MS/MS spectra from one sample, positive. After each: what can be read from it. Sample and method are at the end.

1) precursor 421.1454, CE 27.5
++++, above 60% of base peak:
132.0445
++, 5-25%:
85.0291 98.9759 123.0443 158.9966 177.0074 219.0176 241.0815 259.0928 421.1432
Losses from the precursor: C6H10O5 to 259.0928, C6H12O6 to 241.0815. By mass alone: 123.0443 C7H7O2+, 85.0291 C4H5O2+.

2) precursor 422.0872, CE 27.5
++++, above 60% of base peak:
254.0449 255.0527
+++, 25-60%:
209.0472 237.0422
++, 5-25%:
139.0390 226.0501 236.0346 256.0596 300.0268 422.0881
Tentative formulas, best first: C14H20N3O10S+, score 0.56. Top candidate: [M+H]+ of C14H19N3O10S. Assuming C14H20N3O10S+: peaks explained: 256.0596 C6H14N3O6S+, 254.0449 C6H12N3O6S+, 236.0346 C6H10N3O5S+, 139.0390 C7H7O3+.

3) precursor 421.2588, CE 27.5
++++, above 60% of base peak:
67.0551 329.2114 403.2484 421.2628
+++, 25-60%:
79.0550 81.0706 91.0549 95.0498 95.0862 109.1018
Losses from the precursor: H2O to 403.2484. By mass alone: 109.1018 C8H13+, 95.0862 C7H11+, 95.0498 C6H7O+, 91.0549 C7H7+, 81.0706 C6H9+. Commonly read as 91.0549 (benzyl or tropylium), though other structures fit.

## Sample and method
Source given for the study: Macadamia ternifolia
MS platform: Q Exactive
Study: Reference metabolome of Macadamia ternifolia, several tissues, redundant spectra removed
